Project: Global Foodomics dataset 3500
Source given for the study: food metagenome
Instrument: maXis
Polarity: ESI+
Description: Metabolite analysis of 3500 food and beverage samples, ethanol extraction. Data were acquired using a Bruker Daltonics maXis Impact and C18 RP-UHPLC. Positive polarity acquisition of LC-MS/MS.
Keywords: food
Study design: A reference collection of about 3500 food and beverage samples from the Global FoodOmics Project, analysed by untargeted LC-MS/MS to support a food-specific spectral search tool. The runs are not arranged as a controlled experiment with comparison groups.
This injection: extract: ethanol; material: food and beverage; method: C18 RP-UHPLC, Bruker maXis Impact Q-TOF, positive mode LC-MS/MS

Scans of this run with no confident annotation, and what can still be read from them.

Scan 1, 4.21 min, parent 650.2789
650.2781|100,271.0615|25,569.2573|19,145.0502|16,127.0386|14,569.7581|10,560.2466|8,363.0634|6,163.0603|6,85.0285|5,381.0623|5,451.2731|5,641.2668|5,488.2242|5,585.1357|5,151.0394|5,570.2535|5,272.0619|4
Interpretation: Precursor loses C6H10O5 to 488.2242. By mass alone: 85.0285 C4H5O2+.

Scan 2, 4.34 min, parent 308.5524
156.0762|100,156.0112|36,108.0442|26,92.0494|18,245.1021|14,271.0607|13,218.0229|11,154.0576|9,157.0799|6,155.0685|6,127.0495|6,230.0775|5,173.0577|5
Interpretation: By mass alone: 108.0442 C6H6NO+, 92.0494 C6H6N+.

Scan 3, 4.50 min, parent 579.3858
273.2197|100 (C19H29O+),274.2254|20,255.2105|18 (C19H27+),417.3334|16 (C27H45O3+),161.1302|9,256.2133|8,579.3843|6 (C33H55O8+ precursor),418.3377|5,127.0385|5 (C6H7O3+),147.1121|5,279.0363|5,121.1002|4 (C9H13+),149.1368|4
Interpretation: Likely Timosaponin a1, CC1CCC2(OC1)OC1CC3C4CCC5CC(OC6OC(CO)C(O)C(O)C6O)CCC5(C)C4CCC3(C)C1C2C or a close isomer (C33H54O8, [M+H]+). Estimated probability 0.71.
Structure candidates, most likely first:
- Timosaponin a1, CC1CCC2(OC1)OC1CC3C4CCC5CC(OC6OC(CO)C(O)C(O)C6O)CCC5(C)C4CCC3(C)C1C2C as [M+H]+ (0.20)
- Asparagoside B, CC(CCC1(O)OC2CC3C4CCC5CC(O)CCC5(C)C4CCC3(C)C2C1C)COC1OC(CO)C(O)C(O)C1O as [M+H-H2O]+ (0.07)
- not listed (0.73)

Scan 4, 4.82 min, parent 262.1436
177.0541|100 (C10H9O3+ feruloyl acylium),145.0279|86 (C9H5O2+),117.0329|29 (C8H5O+),149.0596|23 (C9H9O2+ (piece *C=Cc1ccc(O)c(OC)c1)),178.0547|13,112.0755|11 (C6H10NO+ (piece *C(=O)N1CCCCC1)),262.1426|11 (C15H20NO3+ precursor),146.0314|6,89.0374|6 (C7H5+),134.0329|5,149.0351|4
Interpretation: [M+H]+ of C15H19NO3, probably COc1cc(C=CC(=O)N2CCCCC2)ccc1O. Class: Cinnamic acids and derivatives. Estimated probability 0.71.
Structure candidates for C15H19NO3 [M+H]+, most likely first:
- COc1cc(C=CC(=O)N2CCCCC2)ccc1O (0.71)
- not listed (0.29)

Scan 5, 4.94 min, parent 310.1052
147.0442|100 (C9H7O2+),119.0509|21,148.0460|10,91.0536|9 (C7H7+),225.0918|6,107.0491|5 (C7H7O+)
Interpretation: Best ion formula, uncertain: C16H17NNaO4+. This ion alone may not settle the call. Estimated probability 0.62.

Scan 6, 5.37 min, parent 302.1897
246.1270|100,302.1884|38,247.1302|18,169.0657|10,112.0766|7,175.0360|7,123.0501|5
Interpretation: Precursor loses C4H8 to 246.1270. Formula candidates: C22H24N+, score 0.38.

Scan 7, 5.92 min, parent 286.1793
135.0439|100 (C8H7O2+),138.0905|30 (C8H12NO+),153.1144|7,152.1057|4 (C9H14NO+),136.0474|4,161.0609|4
Interpretation: Ion C18H24NO2+, likely [M+H]+ of C18H23NO2; structure open. Estimated probability 0.77.

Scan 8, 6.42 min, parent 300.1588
141.0686|100 (C11H9+),169.0652|47 (C12H9O+),199.0736|24,227.0731|23,197.0586|21 (C13H9O2+),131.0483|20 (C9H7O+),135.0463|19,284.2960|17,142.0714|14,201.0876|12,171.0769|10,128.0585|10,103.0546|10 (C8H7+),115.0534|10 (C9H7+),159.0455|9,170.0663|9,137.0617|8,106.0872|7
Interpretation: Best ion formula, uncertain: C18H22NO3+. The call may need more than this one scan. Estimated probability 0.57.

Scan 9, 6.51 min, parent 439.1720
193.0851|100 (C11H13O3+),216.0754|73 (C11H13NaO3+•),186.0641|35 (C10H11NaO2+•),165.0883|19 (C8H14NaO2+),217.0813|12,133.0635|9 (C9H9O+),150.0601|7,194.0911|5,201.0494|5,135.0772|5 (C7H12NaO+),358.1407|5,161.0598|5 (C10H9O2+),151.0720|5 (C7H12NaO2+)
Interpretation: Tentatively C=CCc1cc(OC)c(OC(C)C(OC(C)=O)c2ccc(O)c(OC)c2)c(OC)c1 or a related isomer (C23H28O7, [M+Na]+). Estimated probability 0.51.
Structure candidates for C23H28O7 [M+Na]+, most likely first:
- C=CCc1cc(OC)c(OC(C)C(OC(C)=O)c2ccc(O)c(OC)c2)c(OC)c1 (0.36)
- not listed (0.64)

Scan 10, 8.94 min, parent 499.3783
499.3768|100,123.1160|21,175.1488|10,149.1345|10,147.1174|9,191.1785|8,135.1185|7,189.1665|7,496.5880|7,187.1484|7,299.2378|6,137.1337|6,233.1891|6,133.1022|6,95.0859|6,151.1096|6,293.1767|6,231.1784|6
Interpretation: Best ion formula, uncertain: C30H52NaO4+. The call may need more than this one scan.

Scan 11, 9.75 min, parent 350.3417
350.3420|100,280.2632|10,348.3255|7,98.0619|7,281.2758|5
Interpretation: The ion is C23H44NO+.

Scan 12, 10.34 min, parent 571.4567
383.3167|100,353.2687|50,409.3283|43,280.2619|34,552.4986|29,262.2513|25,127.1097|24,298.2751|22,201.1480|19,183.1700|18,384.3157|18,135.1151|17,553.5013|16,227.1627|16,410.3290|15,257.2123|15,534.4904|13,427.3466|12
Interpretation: The ion is C33H63O7+. This ion alone may not settle the call. Some main peaks are unassigned, so the spectrum may be mixed.

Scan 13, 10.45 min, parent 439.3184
173.0204|100 (C8H6NaO3+),439.3153|18 (C27H44NaO3+ precursor),174.0206|12,372.3635|5
Interpretation: Best ion formula, uncertain: C27H44NaO3+. Estimated probability 0.55.

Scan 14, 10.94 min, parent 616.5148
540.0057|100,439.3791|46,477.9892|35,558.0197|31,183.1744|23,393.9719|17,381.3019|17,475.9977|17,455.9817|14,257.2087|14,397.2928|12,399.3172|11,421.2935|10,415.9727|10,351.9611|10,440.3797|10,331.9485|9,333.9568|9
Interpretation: Best ion formula, uncertain: C35H70NO7+. Some main peaks are unassigned, so the spectrum may be mixed.

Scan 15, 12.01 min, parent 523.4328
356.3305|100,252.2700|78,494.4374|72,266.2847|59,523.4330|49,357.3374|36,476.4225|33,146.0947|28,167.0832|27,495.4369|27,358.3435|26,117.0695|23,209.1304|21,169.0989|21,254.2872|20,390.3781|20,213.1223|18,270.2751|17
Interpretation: Precursor loses CO to 495.4369. By mass alone: 117.0695 C9H9+.

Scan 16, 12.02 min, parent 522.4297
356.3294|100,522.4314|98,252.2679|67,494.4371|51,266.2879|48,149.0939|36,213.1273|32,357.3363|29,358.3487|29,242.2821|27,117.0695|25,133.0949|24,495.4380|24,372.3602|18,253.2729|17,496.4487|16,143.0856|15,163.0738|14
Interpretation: By mass alone: 143.0856 C11H11+, 117.0695 C9H9+.
